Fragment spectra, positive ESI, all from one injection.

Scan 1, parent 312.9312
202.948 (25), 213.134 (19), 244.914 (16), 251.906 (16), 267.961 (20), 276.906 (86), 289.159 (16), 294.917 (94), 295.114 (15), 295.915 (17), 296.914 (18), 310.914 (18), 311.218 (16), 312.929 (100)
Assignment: Likely inorganic or metal-containing ion. This scan alone may not settle the call. Eluted at 1.5 min.

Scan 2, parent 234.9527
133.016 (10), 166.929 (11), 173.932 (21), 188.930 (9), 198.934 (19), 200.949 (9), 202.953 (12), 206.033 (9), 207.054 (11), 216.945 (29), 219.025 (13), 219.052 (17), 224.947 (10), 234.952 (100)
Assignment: Likely inorganic or metal-containing ion. This scan alone may not settle the call. Eluted at 1.3 min.

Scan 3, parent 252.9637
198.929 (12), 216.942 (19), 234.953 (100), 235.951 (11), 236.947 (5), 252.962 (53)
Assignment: Likely inorganic or metal-containing ion. Eluted at 1.4 min.

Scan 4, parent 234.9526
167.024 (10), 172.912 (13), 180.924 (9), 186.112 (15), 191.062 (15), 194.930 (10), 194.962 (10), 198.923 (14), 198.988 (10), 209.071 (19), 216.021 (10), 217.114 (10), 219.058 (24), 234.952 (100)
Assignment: Likely inorganic or metal-containing ion. This scan alone may not settle the call. Eluted at 1.3 min.

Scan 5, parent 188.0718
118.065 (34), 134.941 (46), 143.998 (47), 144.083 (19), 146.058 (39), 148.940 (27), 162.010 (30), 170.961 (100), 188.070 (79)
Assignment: Composition C11H10NO2+; not identified further. This scan alone may not settle the call. Some main peaks are unassigned, so the spectrum may be mixed. Eluted at 1.2 min.

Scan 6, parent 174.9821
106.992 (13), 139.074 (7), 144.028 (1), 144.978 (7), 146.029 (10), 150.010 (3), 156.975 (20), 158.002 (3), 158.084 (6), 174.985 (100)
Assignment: Likely inorganic or metal-containing ion. This scan alone may not settle the call. Eluted at 1.3 min.

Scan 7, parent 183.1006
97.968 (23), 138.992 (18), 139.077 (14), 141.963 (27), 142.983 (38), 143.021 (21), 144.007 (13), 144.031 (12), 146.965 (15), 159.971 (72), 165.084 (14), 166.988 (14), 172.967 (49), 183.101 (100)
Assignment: Likely inorganic or metal-containing ion. This scan alone may not settle the call. Eluted at 1.5 min.

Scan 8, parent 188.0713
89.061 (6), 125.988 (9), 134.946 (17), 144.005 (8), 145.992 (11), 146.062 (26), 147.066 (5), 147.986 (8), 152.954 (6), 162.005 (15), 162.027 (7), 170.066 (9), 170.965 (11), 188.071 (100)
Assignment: Composition C11H10NO2+; not identified further. This scan alone may not settle the call. Eluted at 1.3 min.

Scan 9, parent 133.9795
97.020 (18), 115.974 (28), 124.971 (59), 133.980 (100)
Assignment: Likely inorganic or metal-containing ion. This scan alone may not settle the call. Eluted at 1.4 min.

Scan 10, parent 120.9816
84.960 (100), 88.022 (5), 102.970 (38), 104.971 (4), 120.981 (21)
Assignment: Neutral losses: H2O to 102.970, 2 H2O to 84.960. Eluted at 1.4 min.

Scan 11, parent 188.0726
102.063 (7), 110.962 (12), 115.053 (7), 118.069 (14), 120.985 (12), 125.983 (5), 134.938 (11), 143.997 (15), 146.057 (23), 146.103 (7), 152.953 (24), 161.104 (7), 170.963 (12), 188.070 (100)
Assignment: Tentative composition C11H10NO2+. This scan alone may not settle the call. Some main peaks are unassigned, so the spectrum may be mixed. Eluted at 1.3 min.

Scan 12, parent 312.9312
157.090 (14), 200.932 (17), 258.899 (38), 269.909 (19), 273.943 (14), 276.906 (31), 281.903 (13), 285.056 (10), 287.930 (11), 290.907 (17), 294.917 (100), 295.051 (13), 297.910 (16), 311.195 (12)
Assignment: Likely inorganic or metal-containing ion. This scan alone may not settle the call. Eluted at 1.3 min.

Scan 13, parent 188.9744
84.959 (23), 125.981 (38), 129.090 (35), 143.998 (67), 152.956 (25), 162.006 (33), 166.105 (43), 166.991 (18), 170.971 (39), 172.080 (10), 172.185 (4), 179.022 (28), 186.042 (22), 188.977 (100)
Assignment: Likely inorganic or metal-containing ion. This scan alone may not settle the call. Eluted at 1.5 min.

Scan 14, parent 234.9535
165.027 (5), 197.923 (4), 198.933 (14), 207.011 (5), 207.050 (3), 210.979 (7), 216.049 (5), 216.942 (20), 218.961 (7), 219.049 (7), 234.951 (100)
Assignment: Likely inorganic or metal-containing ion. This scan alone may not settle the call. Eluted at 1.3 min.

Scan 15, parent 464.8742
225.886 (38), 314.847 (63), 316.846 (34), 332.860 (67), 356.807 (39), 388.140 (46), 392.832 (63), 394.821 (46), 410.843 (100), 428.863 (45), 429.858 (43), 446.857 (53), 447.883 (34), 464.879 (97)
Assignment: Neutral losses: 3 H2O to 410.843. Eluted at 1.3 min.

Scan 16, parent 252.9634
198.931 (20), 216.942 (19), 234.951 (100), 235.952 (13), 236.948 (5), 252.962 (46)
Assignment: Likely inorganic or metal-containing ion. Eluted at 1.4 min.

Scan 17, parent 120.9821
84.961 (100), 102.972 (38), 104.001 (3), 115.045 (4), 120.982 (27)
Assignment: Neutral losses: H2O to 102.972, 2 H2O to 84.961. Eluted at 1.3 min.

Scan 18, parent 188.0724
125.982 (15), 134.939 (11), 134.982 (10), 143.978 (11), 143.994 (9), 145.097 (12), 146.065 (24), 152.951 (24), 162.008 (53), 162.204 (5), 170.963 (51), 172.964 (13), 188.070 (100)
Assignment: Tentative composition C11H10NO2+. This scan alone may not settle the call. Some main peaks are unassigned, so the spectrum may be mixed. Eluted at 1.4 min.

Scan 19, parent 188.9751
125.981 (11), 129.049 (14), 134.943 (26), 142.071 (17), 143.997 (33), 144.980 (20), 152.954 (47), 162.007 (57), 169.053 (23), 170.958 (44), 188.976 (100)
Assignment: Likely inorganic or metal-containing ion. This scan alone may not settle the call. Eluted at 1.5 min.

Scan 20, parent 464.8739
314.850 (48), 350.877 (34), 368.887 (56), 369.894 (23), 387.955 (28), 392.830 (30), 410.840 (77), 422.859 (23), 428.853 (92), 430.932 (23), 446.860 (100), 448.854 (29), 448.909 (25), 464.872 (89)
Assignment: Neutral losses: H2O to 446.860, 2 H2O to 428.853, 3 H2O to 410.840. Eluted at 1.2 min.

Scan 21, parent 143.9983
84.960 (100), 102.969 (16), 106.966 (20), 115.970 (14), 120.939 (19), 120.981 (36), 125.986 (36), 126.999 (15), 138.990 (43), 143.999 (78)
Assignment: Likely inorganic or metal-containing ion. Eluted at 1.3 min.

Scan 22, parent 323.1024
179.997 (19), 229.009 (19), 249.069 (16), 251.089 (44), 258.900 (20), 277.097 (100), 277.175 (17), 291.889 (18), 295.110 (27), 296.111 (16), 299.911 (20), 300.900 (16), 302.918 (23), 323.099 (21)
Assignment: Tentative composition C18H15N2O4+. This scan alone may not settle the call. Eluted at 1.5 min.

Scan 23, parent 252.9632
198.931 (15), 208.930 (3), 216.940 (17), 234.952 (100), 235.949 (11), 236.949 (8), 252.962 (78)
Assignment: Likely inorganic or metal-containing ion. Eluted at 1.4 min.

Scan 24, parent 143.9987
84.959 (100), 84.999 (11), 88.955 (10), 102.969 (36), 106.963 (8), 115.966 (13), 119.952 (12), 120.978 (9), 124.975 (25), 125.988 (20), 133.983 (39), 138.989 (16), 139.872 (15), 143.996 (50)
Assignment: Likely inorganic or metal-containing ion. Eluted at 1.5 min.

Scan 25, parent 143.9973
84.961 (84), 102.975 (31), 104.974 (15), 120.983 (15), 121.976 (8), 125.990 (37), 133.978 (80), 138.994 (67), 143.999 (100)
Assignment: Likely inorganic or metal-containing ion. Eluted at 1.5 min.

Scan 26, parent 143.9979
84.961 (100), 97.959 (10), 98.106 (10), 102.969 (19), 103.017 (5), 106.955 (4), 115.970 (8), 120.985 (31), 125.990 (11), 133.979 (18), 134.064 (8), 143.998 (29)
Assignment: Likely inorganic or metal-containing ion. Eluted at 1.4 min.

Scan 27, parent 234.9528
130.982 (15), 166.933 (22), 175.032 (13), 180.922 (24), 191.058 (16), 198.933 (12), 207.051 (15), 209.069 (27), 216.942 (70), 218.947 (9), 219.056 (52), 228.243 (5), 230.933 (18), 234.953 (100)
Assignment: Likely inorganic or metal-containing ion. This scan alone may not settle the call. Eluted at 1.4 min.

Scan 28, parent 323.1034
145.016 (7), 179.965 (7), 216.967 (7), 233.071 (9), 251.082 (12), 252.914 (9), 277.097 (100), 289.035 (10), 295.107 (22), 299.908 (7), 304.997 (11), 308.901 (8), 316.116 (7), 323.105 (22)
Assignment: Tentative composition C18H15N2O4+. Eluted at 1.5 min.
Annotated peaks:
323.105 precursor
295.107 C17H15N2O3+ loss of CO
277.097 C17H13N2O2+ loss of CH2O2
251.082 C15H11N2O2+ loss of C3H4O2
233.071 C15H9N2O+ loss of C3H6O3

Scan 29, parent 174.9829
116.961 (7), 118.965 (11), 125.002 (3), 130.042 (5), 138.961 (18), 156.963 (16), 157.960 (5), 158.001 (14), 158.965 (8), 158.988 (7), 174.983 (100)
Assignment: Likely inorganic or metal-containing ion. This scan alone may not settle the call. Eluted at 1.2 min.

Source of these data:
Sample origin: Homo sapiens
MS platform: maXis
Extract: ethanol-water 1:1
Method: C18 reverse phase, ESI positive, maXis
Material: facial skin swab
Clinical group: healthy
Study: Shiseido skin samples
